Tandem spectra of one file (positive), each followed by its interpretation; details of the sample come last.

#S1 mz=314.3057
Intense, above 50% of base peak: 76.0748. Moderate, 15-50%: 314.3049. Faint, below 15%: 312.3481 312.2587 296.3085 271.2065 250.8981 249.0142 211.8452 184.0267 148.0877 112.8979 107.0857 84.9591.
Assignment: Likely Heptadecanoyl Ethanolamide, CCCCCCCCCCCCCCCCC(=O)NCCO or a close isomer (C19H39NO2, [M+H]+). Confidence 0.79. tR 367 s.
Annotated peaks: 76.0748 = C3H10NO+; 107.0857 = C8H11+; 314.3049 = C19H40NO2+ (precursor)

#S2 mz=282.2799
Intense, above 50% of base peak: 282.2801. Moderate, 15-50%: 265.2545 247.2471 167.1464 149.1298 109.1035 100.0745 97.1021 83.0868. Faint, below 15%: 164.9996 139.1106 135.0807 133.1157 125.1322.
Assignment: Composition C18H36NO+; not identified further. tR 386 s.

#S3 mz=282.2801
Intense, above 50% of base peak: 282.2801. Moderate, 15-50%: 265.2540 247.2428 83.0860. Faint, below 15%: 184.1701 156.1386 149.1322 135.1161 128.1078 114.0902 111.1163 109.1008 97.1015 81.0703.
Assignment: Tentatively the lipid FA 18:1 amide (C18H35NO, [M+H]+). Confidence 0.54. tR 387 s.
Annotated peaks: 81.0703 = C6H9+; 83.0860 = C6H11+; 97.1015 = C7H13+; 109.1008 = C8H13+; 111.1163 = C8H15+; 114.0902 = C6H12NO+; 128.1078 = C7H14NO+; 135.1161 = C10H15+; 149.1322 = C11H17+; 156.1386 = C9H18NO+; 184.1701 = C11H22NO+; 247.2428 = C18H31+; 265.2540 = C18H33O+; 282.2801 = C18H36NO+ (precursor)

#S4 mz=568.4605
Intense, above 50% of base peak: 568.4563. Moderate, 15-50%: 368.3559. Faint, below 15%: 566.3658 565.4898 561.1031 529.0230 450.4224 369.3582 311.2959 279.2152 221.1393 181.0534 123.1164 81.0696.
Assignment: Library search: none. Formula: undetermined. Low-mass fragments fit 123.1164 C9H15+, 81.0696 C6H9+. tR 369 s.

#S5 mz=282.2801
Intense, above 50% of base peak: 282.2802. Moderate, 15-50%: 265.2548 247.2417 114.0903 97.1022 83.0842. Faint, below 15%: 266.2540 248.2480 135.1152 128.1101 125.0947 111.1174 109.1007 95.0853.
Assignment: Composition C18H36NO+; not identified further. tR 386 s.

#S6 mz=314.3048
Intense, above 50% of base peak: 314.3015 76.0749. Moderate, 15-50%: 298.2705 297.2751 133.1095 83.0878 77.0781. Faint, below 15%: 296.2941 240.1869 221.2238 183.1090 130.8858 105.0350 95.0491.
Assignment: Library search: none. Formula: undetermined. Mass differences fit H2O to 296.2941. Low-mass fragments fit 76.0749 C3H10NO+. tR 368 s.

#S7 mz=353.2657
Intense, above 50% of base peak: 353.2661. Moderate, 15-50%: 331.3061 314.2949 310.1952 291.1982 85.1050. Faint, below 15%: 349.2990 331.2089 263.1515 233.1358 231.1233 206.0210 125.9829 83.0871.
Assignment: Composition C19H38NaO4+; not identified further. This ion alone may not settle the call. Much of the strong signal is not assigned to this ion. tR 384 s.

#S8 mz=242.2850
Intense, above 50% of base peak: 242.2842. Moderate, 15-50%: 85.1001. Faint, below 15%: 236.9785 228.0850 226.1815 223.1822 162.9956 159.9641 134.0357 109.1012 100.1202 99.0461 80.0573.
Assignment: Composition C16H36N+; not identified further. tR 367 s.

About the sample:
MS platform: maXis
Study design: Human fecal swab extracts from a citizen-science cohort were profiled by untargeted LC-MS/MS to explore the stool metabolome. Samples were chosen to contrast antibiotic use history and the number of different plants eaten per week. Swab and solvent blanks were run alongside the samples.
Sample metadata: run type: blank
Title: AMG 500 09202016
Repository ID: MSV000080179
